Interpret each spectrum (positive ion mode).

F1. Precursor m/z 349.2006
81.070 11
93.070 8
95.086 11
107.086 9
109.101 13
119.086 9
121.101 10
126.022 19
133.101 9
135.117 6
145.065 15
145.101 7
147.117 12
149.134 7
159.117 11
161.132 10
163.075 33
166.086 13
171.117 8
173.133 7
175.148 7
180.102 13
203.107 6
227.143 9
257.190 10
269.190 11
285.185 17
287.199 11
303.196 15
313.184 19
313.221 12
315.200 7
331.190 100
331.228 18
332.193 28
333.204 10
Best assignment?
C20H29O5+; most likely C20H28O5 as [M+H]+. No structure assigned. Confidence 0.89. Observed at 3.7 min.
Peak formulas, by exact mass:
- 81.070: C6H9+
- 93.070: C7H9+
- 95.086: C7H11+
- 107.086: C8H11+
- 109.101: C8H13+
- 119.086: C9H11+
- 121.101: C9H13+
- 133.101: C10H13+
- 135.117: C10H15+
- 145.065: C10H9O+
- 145.101: C11H13+
- 147.117: C11H15+
- 159.117: C12H15+ loss of C8H14O5
- 161.132: C12H17+ loss of C8H12O5
- 163.075: C10H11O2+ loss of C10H18O3
- 171.117: C13H15+ loss of C7H14O5
- 173.133: C13H17+ loss of C7H12O5
- 175.148: C13H19+ loss of C7H10O5
- 203.107: C13H15O2+ loss of C7H14O3
- 227.143: C16H19O+ loss of C4H10O4
- 257.190: C18H25O+ loss of C2H4O4
- 269.190: C19H25O+ loss of CH4O4
- 285.185: C19H25O2+ loss of CH2O2 + H2O
- 287.199: C19H27O2+ loss of CH2O3
- 303.196: C19H27O3+ loss of CH2O2
- 331.190: C20H27O4+ loss of H2O

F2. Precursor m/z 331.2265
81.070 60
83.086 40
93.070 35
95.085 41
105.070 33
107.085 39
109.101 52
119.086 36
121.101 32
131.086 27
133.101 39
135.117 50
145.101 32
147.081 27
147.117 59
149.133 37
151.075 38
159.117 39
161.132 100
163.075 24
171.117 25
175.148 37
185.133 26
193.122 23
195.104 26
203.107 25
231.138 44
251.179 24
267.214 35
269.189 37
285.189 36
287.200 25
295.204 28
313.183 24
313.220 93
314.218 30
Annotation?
Neutral losses: 2 H2O to 295.204. Fragments with one fitting formula: 171.117 C13H15+, 161.132 C12H17+, 159.117 C12H15+, 149.133 C11H17+, 147.117 C11H15+, 145.101 C11H13+, 135.117 C10H15+, 133.101 C10H13+, 131.086 C10H11+, 121.101 C9H13+, 119.086 C9H11+, 109.101 C8H13+, 107.085 C8H11+, 105.070 C8H9+, 95.085 C7H11+, 93.070 C7H9+, 83.086 C6H11+, 81.070 C6H9+. Observed at 3.6 min.

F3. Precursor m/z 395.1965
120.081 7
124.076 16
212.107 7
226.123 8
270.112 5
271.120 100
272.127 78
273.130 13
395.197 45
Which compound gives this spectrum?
Best ion formula, uncertain: C23H27N2O4+. Confidence 0.81. Observed at 3.7 min.
Peak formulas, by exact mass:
- 120.081: C8H10N+
- 124.076: C7H10NO+
- 212.107: C14H14NO+ loss of C9H13NO3
- 226.123: C15H16NO+ loss of C8H11NO3
- 270.112: C16H16NO3+ loss of C7H11NO
- 272.127: C16H18NO3+ loss of C7H9NO
- 395.197: C23H27N2O4+ (precursor)

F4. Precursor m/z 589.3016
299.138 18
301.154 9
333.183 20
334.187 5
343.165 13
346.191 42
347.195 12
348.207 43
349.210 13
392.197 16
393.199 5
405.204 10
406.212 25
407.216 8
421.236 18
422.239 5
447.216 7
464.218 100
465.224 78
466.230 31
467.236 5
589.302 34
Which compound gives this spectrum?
C33H41N4O6+; most likely C33H40N4O6 as [M+H]+. No structure assigned. Class: Tetrapyrroles and derivatives. Confidence 0.83. Observed at 3.7 min.
Peak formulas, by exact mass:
- 299.138: C17H19N2O3+
- 301.154: C17H21N2O3+
- 343.165: C19H23N2O4+
- 346.191: C22H24N3O+
- 348.207: C22H26N3O+
- 392.197: C23H26N3O3+ loss of C10H15NO3
- 406.212: C24H28N3O3+ loss of C9H13NO3
- 447.216: C28H31O5+ loss of C5H10N4O
- 464.218: C26H30N3O5+ loss of C7H11NO
- 465.224: C28H33O6+ loss of C5H8N4
- 589.302: C33H41N4O6+ (precursor)
Possible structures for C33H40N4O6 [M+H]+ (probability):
- CC=C1C(=CC2=NC(=Cc3[nH]c(CC4NC(=O)C(CC)=C4C)c(C)c3CCC(=O)O)C(CCC(=O)O)=C2C)NC(=O)C1C (in silico), p=0.10
- other, p=0.90

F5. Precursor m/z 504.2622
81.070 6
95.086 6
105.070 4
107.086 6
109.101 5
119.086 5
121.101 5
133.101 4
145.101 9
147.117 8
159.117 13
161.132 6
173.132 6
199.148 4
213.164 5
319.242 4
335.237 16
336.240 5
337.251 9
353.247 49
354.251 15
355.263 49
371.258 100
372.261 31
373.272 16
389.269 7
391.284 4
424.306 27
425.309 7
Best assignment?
The ion is C24H42NO8S+. This scan alone may not settle the call. Observed at 3.7 min.

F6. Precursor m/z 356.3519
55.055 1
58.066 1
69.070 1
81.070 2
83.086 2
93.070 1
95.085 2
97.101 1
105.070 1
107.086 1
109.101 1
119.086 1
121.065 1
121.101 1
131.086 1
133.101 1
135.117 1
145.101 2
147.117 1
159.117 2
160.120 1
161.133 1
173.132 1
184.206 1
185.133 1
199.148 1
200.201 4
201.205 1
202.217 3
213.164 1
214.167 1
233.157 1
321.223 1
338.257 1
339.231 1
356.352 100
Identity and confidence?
Best ion formula, uncertain: C22H46NO2+. Confidence 0.71. Observed at 3.7 min.
Peak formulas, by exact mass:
- 55.055: C4H7+
- 58.066: C3H8N+
- 69.070: C5H9+
- 81.070: C6H9+
- 83.086: C6H11+
- 93.070: C7H9+
- 95.085: C7H11+
- 97.101: C7H13+
- 105.070: C8H9+
- 107.086: C8H11+
- 109.101: C8H13+
- 119.086: C9H11+
- 121.101: C9H13+
- 133.101: C10H13+
- 135.117: C10H15+
- 147.117: C11H15+
- 161.133: C12H17+ loss of C10H29NO2
- 184.206: C12H26N+ loss of C10H20O2
- 200.201: C12H26NO+ loss of C10H20O
- 202.217: C12H28NO+ loss of C10H18O
- 356.352: C22H46NO2+ (precursor)

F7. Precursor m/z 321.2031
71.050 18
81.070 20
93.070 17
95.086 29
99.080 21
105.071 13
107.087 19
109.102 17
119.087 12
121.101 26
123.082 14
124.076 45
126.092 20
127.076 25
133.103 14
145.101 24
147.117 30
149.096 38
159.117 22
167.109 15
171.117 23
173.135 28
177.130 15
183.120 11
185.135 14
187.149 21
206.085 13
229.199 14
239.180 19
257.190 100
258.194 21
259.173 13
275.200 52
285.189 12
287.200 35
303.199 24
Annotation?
C19H29O4+; most likely C19H28O4 as [M+H]+. No structure assigned. Confidence 0.77. Observed at 3.8 min.
Peak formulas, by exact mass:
- 71.050: C4H7O+
- 81.070: C6H9+
- 93.070: C7H9+
- 95.086: C7H11+
- 99.080: C6H11O+
- 105.071: C8H9+
- 107.087: C8H11+
- 109.102: C8H13+
- 119.087: C9H11+
- 121.101: C9H13+
- 123.082: C8H11O+ loss of C11H18O3
- 127.076: C7H11O2+ loss of C12H18O2
- 145.101: C11H13+ loss of C8H16O4
- 147.117: C11H15+ loss of C8H14O4
- 149.096: C10H13O+ loss of C9H16O3
- 159.117: C12H15+ loss of C7H14O4
- 171.117: C13H15+ loss of C6H14O4
- 187.149: C14H19+ loss of C5H10O4
- 239.180: C18H23+ loss of CH6O4
- 257.190: C18H25O+ loss of CH2O2 + H2O
- 275.200: C18H27O2+ loss of CH2O2

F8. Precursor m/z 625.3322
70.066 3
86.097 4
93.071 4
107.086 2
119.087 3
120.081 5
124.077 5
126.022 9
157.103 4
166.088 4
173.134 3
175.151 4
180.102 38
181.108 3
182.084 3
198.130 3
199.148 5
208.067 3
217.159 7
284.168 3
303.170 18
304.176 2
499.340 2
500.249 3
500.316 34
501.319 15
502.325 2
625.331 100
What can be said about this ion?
Fragments with one fitting formula: 120.081 C8H10N+, 93.071 C7H9+, 86.097 C5H12N+, 70.066 C4H8N+. Observed at 3.7 min.

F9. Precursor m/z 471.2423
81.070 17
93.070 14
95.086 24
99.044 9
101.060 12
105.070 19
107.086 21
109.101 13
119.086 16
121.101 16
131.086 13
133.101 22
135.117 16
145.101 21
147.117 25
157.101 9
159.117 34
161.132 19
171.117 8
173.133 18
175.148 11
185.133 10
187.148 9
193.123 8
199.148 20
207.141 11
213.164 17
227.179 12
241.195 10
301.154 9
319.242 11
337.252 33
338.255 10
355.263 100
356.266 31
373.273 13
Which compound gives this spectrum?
Best ion formula, uncertain: C24H39O7S+. Confidence 0.74. Observed at 3.7 min.
Peak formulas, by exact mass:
- 81.070: C6H9+
- 93.070: C7H9+
- 95.086: C7H11+
- 99.044: C5H7O2+
- 101.060: C5H9O2+
- 105.070: C8H9+
- 107.086: C8H11+
- 109.101: C8H13+
- 119.086: C9H11+
- 121.101: C9H13+
- 131.086: C10H11+
- 133.101: C10H13+
- 135.117: C10H15+
- 145.101: C11H13+
- 147.117: C11H15+
- 157.101: C12H13+
- 159.117: C12H15+
- 161.132: C12H17+
- 171.117: C13H15+
- 173.133: C13H17+
- 175.148: C13H19+
- 185.133: C14H17+
- 187.148: C14H19+
- 193.123: C12H17O2+
- 199.148: C15H19+
- 207.141: C10H23O2S+
- 213.164: C16H21+
- 227.179: C17H23+
- 241.195: C18H25+
- 373.273: C24H37O3+ loss of H2O4S

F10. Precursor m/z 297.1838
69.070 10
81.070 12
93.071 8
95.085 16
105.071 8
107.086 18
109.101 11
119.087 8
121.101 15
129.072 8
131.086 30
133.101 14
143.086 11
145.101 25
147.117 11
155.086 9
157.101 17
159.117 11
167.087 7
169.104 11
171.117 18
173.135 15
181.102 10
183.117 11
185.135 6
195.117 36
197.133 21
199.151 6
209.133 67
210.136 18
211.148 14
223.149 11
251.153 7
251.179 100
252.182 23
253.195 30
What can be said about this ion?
Neutral losses: CO2 to 253.195, CH2O2 to 251.179. Formula candidates: C20H25O2+, score 0.76. Assuming C20H25O2+: peaks explained: 253.195 C19H25+, 251.179 C19H23+, 223.149 C17H19+, 211.148 C16H19+, 209.133 C16H17+, 197.133 C15H17+, 195.117 C15H15+, 183.117 C14H15+, 181.102 C14H13+, 171.117 C13H15+, 159.117 C12H15+, 157.101 C12H13+, 155.086 C12H11+, 147.117 C11H15+, 145.101 C11H13+, 143.086 C11H11+, 133.101 C10H13+, 131.086 C10H11+, 121.101 C9H13+, 119.087 C9H11+, 109.101 C8H13+, 107.086 C8H11+, 105.071 C8H9+, 95.085 C7H11+, 93.071 C7H9+, 81.070 C6H9+, 69.070 C5H9+. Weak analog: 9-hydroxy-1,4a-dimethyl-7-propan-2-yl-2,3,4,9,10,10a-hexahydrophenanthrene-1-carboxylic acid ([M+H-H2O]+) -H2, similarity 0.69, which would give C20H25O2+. Observed at 3.6 min.

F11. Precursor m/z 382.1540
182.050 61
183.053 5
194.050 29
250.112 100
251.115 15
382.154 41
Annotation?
Likely CSc1nc(NCC=C(C)C)c2ncn(C3OC(CO)C(O)C3O)c2n1 (C16H23N5O4S, [M+H]+). Class: Purine nucleosides. Confidence 0.75. Observed at 3.7 min.
Peak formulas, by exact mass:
- 250.112: C11H16N5S+ (*n1cnc2c(NCC=C(C)C)nc(SC)nc21)
- 382.154: C16H24N5O4S+ (precursor)
Possible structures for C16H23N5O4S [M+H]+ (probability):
- CSc1nc(NCC=C(C)C)c2ncn(C3OC(CO)C(O)C3O)c2n1, p=0.75
- other, p=0.25

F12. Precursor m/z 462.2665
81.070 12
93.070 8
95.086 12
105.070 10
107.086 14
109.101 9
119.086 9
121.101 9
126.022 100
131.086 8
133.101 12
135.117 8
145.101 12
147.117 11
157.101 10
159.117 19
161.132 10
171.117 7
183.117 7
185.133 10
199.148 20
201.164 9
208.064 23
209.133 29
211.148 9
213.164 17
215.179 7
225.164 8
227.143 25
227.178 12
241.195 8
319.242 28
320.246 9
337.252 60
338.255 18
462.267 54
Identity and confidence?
Best ion formula, uncertain: C26H40NO4S+. Confidence 0.64. Observed at 3.7 min.
Peak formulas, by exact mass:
- 81.070: C6H9+
- 93.070: C7H9+
- 95.086: C7H11+
- 105.070: C8H9+
- 107.086: C8H11+
- 109.101: C8H13+
- 119.086: C9H11+
- 121.101: C9H13+
- 126.022: C2H8NO3S+
- 131.086: C10H11+
- 133.101: C10H13+
- 135.117: C10H15+
- 145.101: C11H13+
- 147.117: C11H15+
- 157.101: C12H13+
- 159.117: C12H15+
- 161.132: C12H17+
- 171.117: C13H15+
- 183.117: C14H15+
- 185.133: C14H17+
- 199.148: C15H19+
- 201.164: C15H21+
- 208.064: C7H14NO4S+
- 209.133: C16H17+
- 211.148: C16H19+
- 213.164: C16H21+
- 215.179: C16H23+
- 225.164: C17H21+
- 227.143: C16H19O+
- 227.178: C17H23+
- 241.195: C18H25+
- 319.242: C24H31+ loss of C2H9NO4S
- 337.252: C24H33O+ loss of C2H7NO3S
- 462.267: C26H40NO4S+ (precursor)

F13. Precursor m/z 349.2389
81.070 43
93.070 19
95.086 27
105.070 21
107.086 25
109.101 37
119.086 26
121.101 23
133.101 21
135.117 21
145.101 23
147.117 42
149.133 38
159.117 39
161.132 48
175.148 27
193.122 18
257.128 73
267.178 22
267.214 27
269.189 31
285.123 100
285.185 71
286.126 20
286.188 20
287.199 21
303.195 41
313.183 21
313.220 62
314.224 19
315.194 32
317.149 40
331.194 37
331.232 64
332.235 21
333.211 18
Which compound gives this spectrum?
Best ion formula, uncertain: C21H33O4+. Confidence 0.71. Observed at 3.6 min.
Peak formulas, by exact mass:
- 81.070: C6H9+
- 93.070: C7H9+
- 95.086: C7H11+
- 105.070: C8H9+
- 107.086: C8H11+
- 109.101: C8H13+
- 119.086: C9H11+
- 121.101: C9H13+
- 133.101: C10H13+
- 135.117: C10H15+
- 145.101: C11H13+
- 147.117: C11H15+
- 149.133: C11H17+
- 159.117: C12H15+ loss of C9H18O4
- 161.132: C12H17+ loss of C9H16O4
- 175.148: C13H19+ loss of C8H14O4
- 193.122: C12H17O2+ loss of C9H16O2
- 269.189: C19H25O+ loss of C2H8O3
- 285.185: C19H25O2+ loss of C2H8O2
- 287.199: C19H27O2+ loss of C2H6O2
- 303.195: C19H27O3+ loss of C2H6O
- 315.194: C20H27O3+ loss of CH6O
Possible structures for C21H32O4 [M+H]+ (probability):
- Alfadolone, CC12CC(=O)C3C(CCC4CC(O)CCC43C)C1CCC2C(=O)CO, p=0.09
- CC(=O)C1(O)CCC2C3CCC4CC(O)CCC4(C)C3C(=O)CC21C, p=0.07
- other, p=0.84

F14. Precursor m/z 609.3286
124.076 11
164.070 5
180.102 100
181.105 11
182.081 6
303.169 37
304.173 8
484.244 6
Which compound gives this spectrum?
C33H45N4O7+; most likely C33H44N4O7 as [M+H]+. No structure assigned. Confidence 0.87. Observed at 3.7 min.
Peak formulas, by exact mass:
- 124.076: C7H10NO+
- 164.070: C9H10NO2+
- 180.102: C10H14NO2+
- 182.081: C9H12NO3+
- 303.169: C17H23N2O3+
Possible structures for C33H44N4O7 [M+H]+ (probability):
- CCC1=C(C)C(Cc2[nH]c(Cc3[nH]c(CC4NC(=O)C(C)=C4CCO)c(C)c3CCC(=O)O)c(CCC(=O)O)c2C)NC1=O, p=0.30
- CC=C1C(=O)NC(Cc2[nH]c(Cc3[nH]c(=CC4NC(=O)C(C)C4CC)c(=CO)c3CCC(=O)O)c(CCC(=O)O)c2C)C1C, p=0.04
- CCC1C(=O)NC(Cc2[nH]c(Cc3[nH]c(C=C4NC(=O)C(C)C4CC)c(C)c3CCC(=O)O)c(CCC(=O)O)c2C)C1=CO, p=0.04
- other, p=0.62

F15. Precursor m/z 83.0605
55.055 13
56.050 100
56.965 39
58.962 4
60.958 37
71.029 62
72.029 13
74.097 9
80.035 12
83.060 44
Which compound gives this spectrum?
The ion is C4H7N2+. This scan alone may not settle the call. Some main peaks are unassigned, so the spectrum may be mixed. Observed at 3.8 min.

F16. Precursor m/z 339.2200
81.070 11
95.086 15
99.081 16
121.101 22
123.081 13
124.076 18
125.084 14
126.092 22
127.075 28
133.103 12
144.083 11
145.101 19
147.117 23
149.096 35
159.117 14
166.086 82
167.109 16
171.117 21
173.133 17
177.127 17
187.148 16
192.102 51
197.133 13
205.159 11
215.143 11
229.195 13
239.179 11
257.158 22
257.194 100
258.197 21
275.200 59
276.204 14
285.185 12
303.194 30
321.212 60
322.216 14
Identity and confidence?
Neutral losses: H2O to 321.212. Fragments with one fitting formula: 173.133 C13H17+, 159.117 C12H15+, 147.117 C11H15+, 145.101 C11H13+, 121.101 C9H13+, 95.086 C7H11+, 81.070 C6H9+. Observed at 3.7 min.

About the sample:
Source: Mus musculus
Instrument: Q Exactive
Study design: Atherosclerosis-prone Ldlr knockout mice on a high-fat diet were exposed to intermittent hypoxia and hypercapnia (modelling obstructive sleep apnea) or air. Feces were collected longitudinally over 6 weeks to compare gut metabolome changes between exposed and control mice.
Medium: high-fat diet
Material: feces
Time: age 11 weeks
Health: healthy
Genotype: Ldlr knockout
Method: RPLC positive mode Q Exactive
Treatment: air (control)
Data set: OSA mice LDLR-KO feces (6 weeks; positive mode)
